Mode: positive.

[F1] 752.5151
87.044 ... 18 <C4H7O2+>; 89.060 ... 58 <C4H9O2+>; 117.095 ... 17; 121.066 ... 34 <C8H9O+>; 133.086 ... 94 <C6H13O3+>; 135.085 ... 14; 135.117 ... 19 <C10H15+>; 147.076 ... 24; 150.068 ... 18; 165.088 ... 38; 175.101 ... 17; 177.113 ... 36; 199.095 ... 16 <C10H15O4+>; 209.116 ... 16 <C12H17O3+>; 221.141 ... 19; 232.093 ... 17; 233.192 ... 112; 234.193 ... 19; 259.206 ... 12 <C18H27O+>; 277.216 ... 115 <C18H29O2+>; 278.218 ... 33; 309.188 ... 13 <C14H29O7+>; 331.174 ... 14 <C16H27O7+>; 419.223 ... 13 <C20H35O9+>; 735.490 ... 144 <C38H71O13+ loss of NH3>; 736.497 ... 67; 737.491 ... 14; 752.514 ... 999 <C38H74NO13+ (precursor)>
Result: [M+NH4]+ of C38H70O13; best candidate, uncertain: CC(C)(C)CC(C)(C)c1ccc(OCCOCCOCCOCCOCCOCCOCCOCCOCCOCCOCCOCCO)cc1. Confidence 0.50. RT = 759 s.
Chance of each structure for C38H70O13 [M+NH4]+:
- 50% CC(C)(C)CC(C)(C)c1ccc(OCCOCCOCCOCCOCCOCCOCCOCCOCCOCCOCCOCCO)cc1
- 15% CCCCCCCCc1ccc(OCCOCCOCCOCCOCCOCCOCCOCCOCCOCCOCCOCCO)cc1
- 35% something else

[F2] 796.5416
87.044 ... 39 <C4H7O2+>; 89.058 ... 54 <C4H9O2+>; 121.063 ... 38; 133.087 ... 93 <C6H13O3+>; 147.081 ... 53 <C10H11O+>; 148.091 ... 18; 149.104 ... 20; 165.087 ... 32; 177.111 ... 40; 215.086 ... 19 <C17H11+>; 219.117 ... 23 <C17H15+>; 231.171 ... 28 <C16H23O+>; 232.084 ... 18; 233.190 ... 169; 234.195 ... 35; 277.219 ... 143; 278.224 ... 31; 287.145 ... 24 <C14H23O6+>; 321.244 ... 20; 375.202 ... 17 <C18H31O8+>; 419.225 ... 19 <C20H35O9+>; 551.312 ... 22; 625.389 ... 59; 626.394 ... 36; 729.403 ... 25; 779.516 ... 94 <C40H75O14+ loss of NH3>; 780.518 ... 39; 796.541 ... 999 <C40H78NO14+ (precursor)>
Result: [M+NH4]+ of C40H74O14; a weak lead is Triton X-100.13, CC(C)(C)CC(C)(C)c1ccc(OCCOCCOCCOCCOCCOCCOCCOCCOCCOCCOCCOCCOCCO)cc1 or something close to it. Confidence 0.52. RT = 760 s.
Chance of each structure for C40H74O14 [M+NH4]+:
- 50% Triton X-100.13, CC(C)(C)CC(C)(C)c1ccc(OCCOCCOCCOCCOCCOCCOCCOCCOCCOCCOCCOCCOCCO)cc1
- 11% CCCCCCCCc1ccc(OCCOCCOCCOCCOCCOCCOCCOCCOCCOCCOCCOCCOCCO)cc1
- 39% something else

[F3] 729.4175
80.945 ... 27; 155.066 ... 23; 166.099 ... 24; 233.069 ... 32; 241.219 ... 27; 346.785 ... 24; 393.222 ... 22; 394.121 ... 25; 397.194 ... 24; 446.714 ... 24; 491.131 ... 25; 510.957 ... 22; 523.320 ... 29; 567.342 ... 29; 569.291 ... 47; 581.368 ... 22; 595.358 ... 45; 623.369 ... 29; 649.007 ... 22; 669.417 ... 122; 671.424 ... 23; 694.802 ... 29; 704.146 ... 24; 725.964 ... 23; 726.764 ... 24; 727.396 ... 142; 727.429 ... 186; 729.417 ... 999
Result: The ion is C36H66KO12+. Another ion of the same compound would help confirm this. RT = 760 s

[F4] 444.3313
89.060 ... 111; 121.064 ... 176 <C8H9O+>; 133.085 ... 117; 165.089 ... 82; 209.116 ... 52 <C12H17O3+>; 233.189 ... 110; 277.219 ... 134; 315.180 ... 908 <C16H27O6+ (piece *c1ccc(OCCOCCOCCOCCOCCO)cc1)>; 316.182 ... 207; 321.241 ... 42; 427.250 ... 45; 427.306 ... 999 <C24H43O6+ loss of NH3>; 428.310 ... 238; 444.332 ... 446 <C24H46NO6+ (precursor)>
Result: [M+NH4]+ of C24H42O6, probably CC(C)(C)CC(C)(C)c1ccc(OCCOCCOCCOCCOCCO)cc1. Confidence 0.75. RT = 760 s.
Chance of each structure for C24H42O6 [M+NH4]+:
- 75% CC(C)(C)CC(C)(C)c1ccc(OCCOCCOCCOCCOCCO)cc1
- 5% CCCCCC(C)(C)c1ccc(OCCOCCOCCOCCOCCO)cc1
- 20% something else

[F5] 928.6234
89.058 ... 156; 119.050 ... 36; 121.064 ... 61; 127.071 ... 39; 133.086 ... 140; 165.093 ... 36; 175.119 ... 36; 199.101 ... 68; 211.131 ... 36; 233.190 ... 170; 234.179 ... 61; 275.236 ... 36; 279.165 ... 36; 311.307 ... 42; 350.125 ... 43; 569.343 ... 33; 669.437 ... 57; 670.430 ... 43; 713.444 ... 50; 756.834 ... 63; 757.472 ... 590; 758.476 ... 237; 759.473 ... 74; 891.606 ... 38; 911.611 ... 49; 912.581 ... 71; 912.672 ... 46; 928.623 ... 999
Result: Fragments with one fitting formula: 89.058 C4H9O2+. Possible markers: 89.058 (polyethylene glycol unit). Formula: undetermined. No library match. RT = 761 s

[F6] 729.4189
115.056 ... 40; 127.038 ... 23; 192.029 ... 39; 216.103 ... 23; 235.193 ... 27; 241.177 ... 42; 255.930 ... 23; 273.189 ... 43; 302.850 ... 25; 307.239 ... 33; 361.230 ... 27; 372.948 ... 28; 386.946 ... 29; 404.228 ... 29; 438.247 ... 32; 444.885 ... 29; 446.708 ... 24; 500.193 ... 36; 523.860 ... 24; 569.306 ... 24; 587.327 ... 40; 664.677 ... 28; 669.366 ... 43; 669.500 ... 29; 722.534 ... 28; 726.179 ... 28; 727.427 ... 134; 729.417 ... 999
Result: Best ion formula, uncertain: C36H66KO12+. Another ion of the same compound would help confirm this. RT = 761 s

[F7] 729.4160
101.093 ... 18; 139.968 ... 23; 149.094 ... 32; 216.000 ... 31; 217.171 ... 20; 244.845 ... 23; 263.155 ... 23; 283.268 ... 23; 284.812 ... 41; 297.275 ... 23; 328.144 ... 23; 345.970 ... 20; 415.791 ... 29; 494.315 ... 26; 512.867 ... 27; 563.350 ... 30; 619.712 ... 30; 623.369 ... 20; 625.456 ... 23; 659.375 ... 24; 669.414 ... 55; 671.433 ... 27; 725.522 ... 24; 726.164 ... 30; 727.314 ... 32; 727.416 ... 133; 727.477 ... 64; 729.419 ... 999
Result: Best ion formula, uncertain: C39H62NaO11+. This scan alone may not settle the call. RT = 762 s

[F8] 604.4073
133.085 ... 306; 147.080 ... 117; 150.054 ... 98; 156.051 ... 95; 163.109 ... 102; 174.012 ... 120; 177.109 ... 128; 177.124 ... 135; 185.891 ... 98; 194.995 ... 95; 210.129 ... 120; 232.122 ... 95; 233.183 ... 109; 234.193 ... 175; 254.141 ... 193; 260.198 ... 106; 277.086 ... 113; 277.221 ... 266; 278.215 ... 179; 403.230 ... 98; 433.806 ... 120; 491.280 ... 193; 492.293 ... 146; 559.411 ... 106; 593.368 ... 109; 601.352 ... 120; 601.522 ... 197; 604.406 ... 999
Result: Best ion formula, uncertain: C32H59O10+. The selected precursor is its M+1 isotope peak. RT = 763 s

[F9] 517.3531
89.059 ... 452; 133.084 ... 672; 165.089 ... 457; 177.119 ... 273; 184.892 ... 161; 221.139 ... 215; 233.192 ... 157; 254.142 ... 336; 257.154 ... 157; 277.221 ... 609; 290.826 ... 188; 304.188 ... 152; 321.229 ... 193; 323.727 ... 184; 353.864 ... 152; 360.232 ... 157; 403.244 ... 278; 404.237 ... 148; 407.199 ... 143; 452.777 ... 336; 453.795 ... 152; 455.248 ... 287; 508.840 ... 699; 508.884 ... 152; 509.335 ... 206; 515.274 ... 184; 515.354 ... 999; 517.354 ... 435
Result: Best ion formula, uncertain: C28H51O8+. The selected precursor is its M+2 isotope peak. RT = 763 s

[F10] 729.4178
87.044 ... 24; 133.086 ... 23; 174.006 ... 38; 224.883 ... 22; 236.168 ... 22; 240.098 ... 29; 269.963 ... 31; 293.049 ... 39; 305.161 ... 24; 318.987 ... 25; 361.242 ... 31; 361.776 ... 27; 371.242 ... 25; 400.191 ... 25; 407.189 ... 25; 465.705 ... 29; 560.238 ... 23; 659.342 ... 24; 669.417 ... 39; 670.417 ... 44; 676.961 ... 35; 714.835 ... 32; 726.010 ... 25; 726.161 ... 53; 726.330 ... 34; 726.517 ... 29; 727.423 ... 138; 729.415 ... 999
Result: Best ion formula, uncertain: C39H62NaO11+. This scan alone may not settle the call. RT = 763 s

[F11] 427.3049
89.061 ... 92; 90.976 ... 53; 103.053 ... 46 <C8H7+>; 121.065 ... 392 <C8H9O+>; 133.087 ... 240; 158.962 ... 102; 165.068 ... 49 <C13H9+>; 165.088 ... 131; 166.093 ... 109; 177.121 ... 95; 190.898 ... 56; 209.121 ... 226; 227.130 ... 131; 230.891 ... 74; 234.193 ... 85; 271.149 ... 187; 277.212 ... 106; 315.178 ... 999 <C16H27O6+>; 316.189 ... 56; 338.834 ... 53; 369.337 ... 102; 371.337 ... 81; 395.217 ... 81; 411.275 ... 60 <C23H39O6+ loss of CH4>; 412.251 ... 67; 413.289 ... 92 <C23H41O6+ loss of CH2>; 417.232 ... 92; 427.300 ... 438 <C24H43O6+ (precursor)>
Result: Best ion formula, uncertain: C24H43O6+. Confidence 0.58. RT = 764 s.
Chance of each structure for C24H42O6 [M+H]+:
- 37% CCCCC(CCC)OCCOCCOCCOCCOCCOc1ccccc1
- 7% CC(C)(C)CC(C)(C)c1ccc(OCCOCCOCCOCCOCCO)cc1
- 5% CCCCCCCCOCCOCCOCCOCCOCCOc1ccccc1
- 51% something else

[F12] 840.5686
87.046 ... 29; 89.061 ... 21; 113.056 ... 15; 121.064 ... 26 <C8H9O+>; 133.086 ... 106 <C6H13O3+>; 147.081 ... 22 <C10H11O+>; 149.058 ... 15 <C9H9O2+>; 165.091 ... 27 <C10H13O2+>; 177.109 ... 21; 177.129 ... 31; 232.092 ... 25; 233.187 ... 107; 277.216 ... 57 <C18H29O2+>; 322.241 ... 20; 331.170 ... 19 <C23H23O2+>; 375.198 ... 19 <C18H31O8+>; 456.263 ... 17; 487.346 ... 15; 529.328 ... 15; 621.416 ... 19 <C32H61O11+>; 669.425 ... 140; 670.409 ... 64; 671.415 ... 30; 714.440 ... 18; 805.585 ... 17; 823.537 ... 87 <C42H79O15+ loss of NH3>; 824.543 ... 21; 840.569 ... 999 <C42H82NO15+ (precursor)>
Result: The ion is C42H82NO15+. This scan alone may not settle the call. Confidence 0.92. RT = 765 s

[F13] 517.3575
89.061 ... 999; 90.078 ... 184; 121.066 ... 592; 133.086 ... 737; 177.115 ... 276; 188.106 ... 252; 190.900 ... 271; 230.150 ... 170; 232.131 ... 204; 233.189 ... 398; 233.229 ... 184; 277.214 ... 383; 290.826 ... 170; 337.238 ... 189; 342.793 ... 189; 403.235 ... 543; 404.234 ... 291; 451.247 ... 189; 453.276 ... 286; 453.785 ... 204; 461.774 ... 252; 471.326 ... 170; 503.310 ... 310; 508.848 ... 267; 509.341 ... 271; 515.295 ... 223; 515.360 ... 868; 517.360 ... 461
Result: Best ion formula, uncertain: C28H51O8+. The selected precursor is its M+2 isotope peak. RT = 765 s

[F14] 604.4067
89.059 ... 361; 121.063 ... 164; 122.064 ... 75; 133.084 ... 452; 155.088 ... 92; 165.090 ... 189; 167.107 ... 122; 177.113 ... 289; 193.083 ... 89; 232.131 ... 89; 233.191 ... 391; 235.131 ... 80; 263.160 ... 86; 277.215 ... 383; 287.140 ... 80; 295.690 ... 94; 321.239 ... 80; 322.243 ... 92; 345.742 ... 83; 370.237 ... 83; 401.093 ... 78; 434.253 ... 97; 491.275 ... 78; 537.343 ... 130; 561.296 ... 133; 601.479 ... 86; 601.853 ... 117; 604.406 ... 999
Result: Best ion formula, uncertain: C32H59O10+. The selected precursor is its M+1 isotope peak. Confidence 0.81. RT = 765 s

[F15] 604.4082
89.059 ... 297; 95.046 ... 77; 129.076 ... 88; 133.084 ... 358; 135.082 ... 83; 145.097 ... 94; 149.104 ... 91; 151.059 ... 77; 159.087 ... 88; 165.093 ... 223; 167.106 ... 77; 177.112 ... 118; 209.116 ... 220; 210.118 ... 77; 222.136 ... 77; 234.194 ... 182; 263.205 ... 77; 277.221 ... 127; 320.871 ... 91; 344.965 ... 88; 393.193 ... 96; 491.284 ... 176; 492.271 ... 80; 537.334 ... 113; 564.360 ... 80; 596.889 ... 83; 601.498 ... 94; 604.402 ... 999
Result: Best ion formula, uncertain: C32H59O10+. The selected precursor is its M+1 isotope peak. RT = 768 s

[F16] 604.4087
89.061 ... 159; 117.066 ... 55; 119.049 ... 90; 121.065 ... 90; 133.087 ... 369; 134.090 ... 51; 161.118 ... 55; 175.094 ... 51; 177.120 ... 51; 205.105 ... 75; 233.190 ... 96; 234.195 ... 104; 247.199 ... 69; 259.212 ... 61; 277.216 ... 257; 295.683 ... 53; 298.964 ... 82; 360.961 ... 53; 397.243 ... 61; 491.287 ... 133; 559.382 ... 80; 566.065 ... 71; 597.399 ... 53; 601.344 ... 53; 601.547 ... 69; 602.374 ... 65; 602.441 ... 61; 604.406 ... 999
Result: Best ion formula, uncertain: C32H59O10+. The selected precursor is its M+1 isotope peak. RT = 769 s

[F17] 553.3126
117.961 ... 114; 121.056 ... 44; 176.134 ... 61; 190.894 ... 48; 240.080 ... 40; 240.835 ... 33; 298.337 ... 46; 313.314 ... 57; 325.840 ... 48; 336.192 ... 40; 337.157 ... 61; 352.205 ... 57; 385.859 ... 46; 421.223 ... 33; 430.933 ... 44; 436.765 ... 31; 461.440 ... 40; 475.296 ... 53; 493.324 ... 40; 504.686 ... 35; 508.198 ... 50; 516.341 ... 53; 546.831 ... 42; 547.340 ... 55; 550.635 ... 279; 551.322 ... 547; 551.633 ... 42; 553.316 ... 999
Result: Best ion formula, uncertain: C28H50KO8+. Another ion of the same compound would help confirm this. RT = 770 s

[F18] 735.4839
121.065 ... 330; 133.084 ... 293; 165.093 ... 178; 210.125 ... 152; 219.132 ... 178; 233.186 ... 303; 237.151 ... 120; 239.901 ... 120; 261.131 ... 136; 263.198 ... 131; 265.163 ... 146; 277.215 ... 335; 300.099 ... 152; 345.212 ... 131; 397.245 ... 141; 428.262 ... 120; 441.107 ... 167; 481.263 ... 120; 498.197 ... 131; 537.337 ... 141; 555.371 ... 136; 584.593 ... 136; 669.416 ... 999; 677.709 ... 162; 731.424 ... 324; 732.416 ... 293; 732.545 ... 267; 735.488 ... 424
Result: Best ion formula, uncertain: C38H71O13+. Another ion of the same compound would help confirm this. RT = 771 s

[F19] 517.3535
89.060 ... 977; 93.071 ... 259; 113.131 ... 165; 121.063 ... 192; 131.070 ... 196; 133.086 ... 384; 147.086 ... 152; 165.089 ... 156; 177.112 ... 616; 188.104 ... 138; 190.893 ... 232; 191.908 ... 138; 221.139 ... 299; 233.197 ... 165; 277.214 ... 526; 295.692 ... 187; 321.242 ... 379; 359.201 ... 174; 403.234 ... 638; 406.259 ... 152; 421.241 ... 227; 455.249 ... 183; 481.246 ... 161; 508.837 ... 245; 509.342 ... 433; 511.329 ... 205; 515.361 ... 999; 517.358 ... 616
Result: Fragments with one fitting formula: 113.131 C8H17+, 93.071 C7H9+, 89.060 C4H9O2+. Possible markers: 89.060 (polyethylene glycol unit). Formula: undetermined. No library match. RT = 772 s

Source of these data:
Source: Citrus sinensis
MS platform: maXis 4G
This injection: material: leaf; extract: ethanol (100%)
Title: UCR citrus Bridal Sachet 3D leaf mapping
Keywords: citrus, orange, HLB, greening, leaf
Accession: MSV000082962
